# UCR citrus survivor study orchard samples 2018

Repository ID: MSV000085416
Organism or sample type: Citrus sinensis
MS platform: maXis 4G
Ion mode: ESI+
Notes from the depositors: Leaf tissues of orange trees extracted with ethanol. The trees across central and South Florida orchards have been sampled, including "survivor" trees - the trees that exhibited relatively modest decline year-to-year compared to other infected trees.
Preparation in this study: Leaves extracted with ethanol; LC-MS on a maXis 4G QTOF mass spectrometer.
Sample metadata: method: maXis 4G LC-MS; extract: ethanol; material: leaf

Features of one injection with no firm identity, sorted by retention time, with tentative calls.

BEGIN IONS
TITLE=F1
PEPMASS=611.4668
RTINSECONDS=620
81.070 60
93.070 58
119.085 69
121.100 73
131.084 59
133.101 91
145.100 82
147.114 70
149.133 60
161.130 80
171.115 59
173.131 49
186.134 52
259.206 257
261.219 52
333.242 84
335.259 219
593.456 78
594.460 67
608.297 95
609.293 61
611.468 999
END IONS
Composition C39H63O5+; not identified further. A better scan would help confirm this.

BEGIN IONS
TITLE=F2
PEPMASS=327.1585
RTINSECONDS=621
155.084 56 C12H11+
183.078 45
203.030 38
211.078 36
225.091 31 C15H13O2+
227.071 38
239.070 169 C15H11O3+ (C5H12O lost)
240.068 44
241.046 145
242.053 29
253.086 59 C16H13O3+ (C4H10O lost)
255.064 78 C15H11O4+ (C5H12 lost)
256.070 29
259.097 73
269.078 34
271.096 280 C16H15O4+ (C4H8 lost)
272.100 58
273.111 34 C16H17O4+ (C4H6 lost)
285.114 146
286.110 30
297.111 158 C18H17O4+ (C2H6 lost)
327.159 999 precursor
END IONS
Ion C20H23O4+, likely [M+H]+ of C20H22O4; structure open. A better scan would help confirm this. (p = 0.84).
Structure candidates for C20H22O4 [M+H]+, most likely first: Dentatin, C=CC(C)(C)c1c2c(c(OC)c3ccc(=O)oc13)C=CC(C)(C)O2 (0.42); C=CC(C)(C)c1c(OC)c2c(c3ccc(=O)oc13)OC(C)(C)C=C2 (0.06); not listed (0.52)

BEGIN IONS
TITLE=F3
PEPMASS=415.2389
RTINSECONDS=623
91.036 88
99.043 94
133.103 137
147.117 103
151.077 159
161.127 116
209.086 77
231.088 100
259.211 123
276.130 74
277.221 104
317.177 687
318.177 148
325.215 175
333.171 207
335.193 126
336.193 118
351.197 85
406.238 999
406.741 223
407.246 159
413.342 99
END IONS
Fragments with one fitting formula: 147.117 C11H15+. No formula scored well. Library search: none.

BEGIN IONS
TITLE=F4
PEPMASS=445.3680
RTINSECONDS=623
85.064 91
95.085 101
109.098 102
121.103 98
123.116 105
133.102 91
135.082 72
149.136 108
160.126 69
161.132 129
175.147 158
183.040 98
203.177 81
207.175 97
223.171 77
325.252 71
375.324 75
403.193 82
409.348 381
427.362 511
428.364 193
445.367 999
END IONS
Composition C29H49O3+; not identified further. A better scan would help confirm this.

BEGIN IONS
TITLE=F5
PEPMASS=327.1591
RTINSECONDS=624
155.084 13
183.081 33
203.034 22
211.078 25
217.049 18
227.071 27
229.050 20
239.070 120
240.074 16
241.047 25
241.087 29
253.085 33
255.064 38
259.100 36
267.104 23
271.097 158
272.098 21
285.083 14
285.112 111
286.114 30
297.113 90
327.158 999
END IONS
Composition C20H23O4+; not identified further. A better scan would help confirm this.

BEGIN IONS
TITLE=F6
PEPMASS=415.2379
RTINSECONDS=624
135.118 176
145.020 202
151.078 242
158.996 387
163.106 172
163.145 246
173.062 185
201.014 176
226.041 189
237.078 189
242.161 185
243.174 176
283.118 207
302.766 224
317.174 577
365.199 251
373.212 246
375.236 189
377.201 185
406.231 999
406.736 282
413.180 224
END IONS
No formula scored well. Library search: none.

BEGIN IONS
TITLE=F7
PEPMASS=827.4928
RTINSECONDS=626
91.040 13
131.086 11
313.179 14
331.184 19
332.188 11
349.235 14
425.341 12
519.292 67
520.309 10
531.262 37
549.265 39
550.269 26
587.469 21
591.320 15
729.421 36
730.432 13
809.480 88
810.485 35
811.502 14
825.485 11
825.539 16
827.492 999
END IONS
Losses from the precursor: H2O to 809.480. No formula scored well. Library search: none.

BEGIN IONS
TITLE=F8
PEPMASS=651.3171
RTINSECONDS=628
425.341 59
459.216 58
461.197 128 C29H25N4O2+
462.194 53 C35H26O+•
475.212 84 C30H27N4O2+
476.218 136
477.224 89 C29H33O6+
485.239 72 C25H33N4O6+
486.212 70 C29H30N2O5+•
503.240 133 C31H35O6+
515.244 122
521.251 62 C32H33N4O3+
531.243 192
532.243 116 C30H34N3O6+
549.252 265
550.257 124
559.234 180 C36H33NO5+•
560.240 85
605.278 351
606.282 133
649.300 120
651.316 999 precursor
END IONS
Ion C38H43N4O6+, likely [M+H]+ of C38H42N4O6; structure open. (p = 0.91)

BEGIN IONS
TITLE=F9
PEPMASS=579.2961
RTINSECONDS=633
211.126 24
407.221 31
420.233 28
421.201 25 C27H25N4O+
421.239 30
433.237 70 C29H29N4+
435.218 45 C30H29NO2+•
445.198 30 C26H27N3O4+•
446.208 26
460.234 34 C28H32N2O4+•
461.233 77
463.217 58
473.227 30 C28H31N3O4+•
474.240 40
476.256 25 C33H34NO2+
495.272 23 C31H35N4O2+ (C4H4O2 lost)
533.257 32
551.269 28
561.285 196 C35H37N4O3+ (H2O lost)
562.286 124
577.279 149
579.295 999 precursor
END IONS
Ion formula probably C35H39N4O4+. (p = 0.57)

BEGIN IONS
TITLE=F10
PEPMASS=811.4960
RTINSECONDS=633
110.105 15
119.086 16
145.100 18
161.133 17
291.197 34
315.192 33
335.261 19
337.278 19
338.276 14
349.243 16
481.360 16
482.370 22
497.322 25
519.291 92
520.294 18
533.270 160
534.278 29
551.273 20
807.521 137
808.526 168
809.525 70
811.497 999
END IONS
Ion formula probably C45H72NaO11+.

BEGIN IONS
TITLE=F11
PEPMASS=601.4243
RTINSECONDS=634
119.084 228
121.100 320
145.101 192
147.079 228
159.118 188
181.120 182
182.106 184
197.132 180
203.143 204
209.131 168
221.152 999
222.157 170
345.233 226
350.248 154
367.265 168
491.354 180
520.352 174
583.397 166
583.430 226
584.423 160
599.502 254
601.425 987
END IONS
Ion formula probably C40H57O4+.

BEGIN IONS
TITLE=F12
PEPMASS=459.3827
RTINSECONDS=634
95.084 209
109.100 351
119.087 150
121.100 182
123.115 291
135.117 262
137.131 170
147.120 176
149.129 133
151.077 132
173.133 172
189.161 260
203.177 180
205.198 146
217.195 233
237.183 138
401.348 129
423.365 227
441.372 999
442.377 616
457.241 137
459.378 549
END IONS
Losses from the precursor: H2O to 441.372. Fragments with one fitting formula: 121.100 C9H13+. No formula scored well. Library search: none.

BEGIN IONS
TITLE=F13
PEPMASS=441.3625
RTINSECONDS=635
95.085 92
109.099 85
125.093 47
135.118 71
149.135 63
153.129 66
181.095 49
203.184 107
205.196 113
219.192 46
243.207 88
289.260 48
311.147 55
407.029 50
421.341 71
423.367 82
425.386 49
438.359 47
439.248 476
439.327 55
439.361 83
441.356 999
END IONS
Fragments with one fitting formula: 95.085 C7H11+. No formula scored well. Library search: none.

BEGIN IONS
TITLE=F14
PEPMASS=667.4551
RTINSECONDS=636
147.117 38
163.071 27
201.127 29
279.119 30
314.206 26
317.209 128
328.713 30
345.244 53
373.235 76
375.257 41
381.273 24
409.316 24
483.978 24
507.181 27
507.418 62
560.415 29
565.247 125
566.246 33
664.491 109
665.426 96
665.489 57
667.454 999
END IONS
Ion formula probably C39H64NaO7+. A better scan would help confirm this.

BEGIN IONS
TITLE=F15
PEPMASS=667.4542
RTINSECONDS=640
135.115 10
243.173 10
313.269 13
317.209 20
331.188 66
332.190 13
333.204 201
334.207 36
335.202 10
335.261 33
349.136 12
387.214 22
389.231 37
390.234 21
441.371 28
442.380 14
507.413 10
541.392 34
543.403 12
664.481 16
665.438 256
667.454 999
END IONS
Ion formula probably C39H64NaO7+. A better scan would help confirm this.

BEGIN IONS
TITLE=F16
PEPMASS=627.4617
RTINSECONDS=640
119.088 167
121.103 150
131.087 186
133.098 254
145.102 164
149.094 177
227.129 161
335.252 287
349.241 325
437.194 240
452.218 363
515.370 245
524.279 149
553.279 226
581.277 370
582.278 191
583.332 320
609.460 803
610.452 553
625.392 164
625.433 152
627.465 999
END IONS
No formula scored well. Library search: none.

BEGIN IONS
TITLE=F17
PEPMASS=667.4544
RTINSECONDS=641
135.082 6
135.117 12 C10H15+
313.272 8
317.205 9
331.187 17 C18H28NaO4+
333.203 263 C18H30NaO4+
334.205 44
335.207 10
335.258 33 C21H35O3+
336.259 6
345.241 12 C22H33O3+
387.213 14 C21H32NaO5+
389.231 68 C23H33O5+
390.237 18
441.375 38
442.377 14
507.407 10
541.387 22 C34H53O5+
543.409 8
664.481 18
665.439 123
667.455 999 precursor
END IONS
Ion formula probably C39H64NaO7+. A better scan would help confirm this. (p = 0.73)

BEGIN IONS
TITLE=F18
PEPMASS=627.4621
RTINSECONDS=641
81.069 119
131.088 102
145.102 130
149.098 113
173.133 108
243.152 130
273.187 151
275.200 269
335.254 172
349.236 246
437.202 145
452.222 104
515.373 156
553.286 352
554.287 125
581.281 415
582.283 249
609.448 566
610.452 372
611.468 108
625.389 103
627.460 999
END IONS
Ion formula probably C39H63O6+. A better scan would help confirm this.

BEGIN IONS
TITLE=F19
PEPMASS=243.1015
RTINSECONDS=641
117.067 69
128.061 316 C10H8+•
131.047 799
132.051 99
134.065 87
147.043 66 C9H7O2+ (C6H8O lost)
155.061 122
159.044 169 C10H7O2+ (C5H8O lost)
169.060 73
173.062 165
174.865 64
175.039 138
187.038 195 C11H7O3+ (C4H8 lost)
189.054 999 C11H9O3+ (C4H6 lost)
199.075 69 C13H11O2+ (C2H4O lost)
201.054 445 C12H9O3+ (C3H6 lost)
203.032 76
203.073 114
212.081 110
213.085 71
220.951 75
243.100 963 precursor
END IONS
Composition C15H15O3+; not identified further. A better scan would help confirm this. (p = 0.96)

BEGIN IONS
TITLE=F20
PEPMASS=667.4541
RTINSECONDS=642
131.084 15 C10H11+
148.996 13
229.084 11
265.087 12
331.183 10
333.203 294 C18H30NaO4+
334.207 33
335.257 49 C21H35O3+
389.234 64
390.236 27
413.222 13
507.408 20
508.345 11
521.423 17
541.391 19
542.391 22
543.405 24
565.245 12
664.467 20
664.516 11
665.441 51
667.453 999 precursor
END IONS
Ion formula probably C39H64NaO7+. A better scan would help confirm this. (p = 0.76)

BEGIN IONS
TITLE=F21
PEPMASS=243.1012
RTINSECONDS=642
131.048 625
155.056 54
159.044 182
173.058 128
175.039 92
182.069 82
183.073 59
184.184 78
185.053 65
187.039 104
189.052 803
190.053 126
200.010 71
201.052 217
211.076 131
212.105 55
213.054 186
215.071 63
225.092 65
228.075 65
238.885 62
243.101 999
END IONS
Composition C15H15O3+; not identified further. A better scan would help confirm this.

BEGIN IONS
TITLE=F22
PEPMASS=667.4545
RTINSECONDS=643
79.054 10 C6H7+
105.069 14 C8H9+
125.058 10 C7H9O2+
148.996 16
313.270 20
333.202 172 C18H30NaO4+
334.207 18
335.253 12
349.135 16
389.232 82
390.232 10
493.267 11
507.405 11
541.390 12
543.409 14
544.412 12
565.233 13
627.373 14
664.499 11
665.324 10
665.443 44
667.456 999 precursor
END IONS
Ion formula probably C39H64NaO7+. A better scan would help confirm this. (p = 0.67)
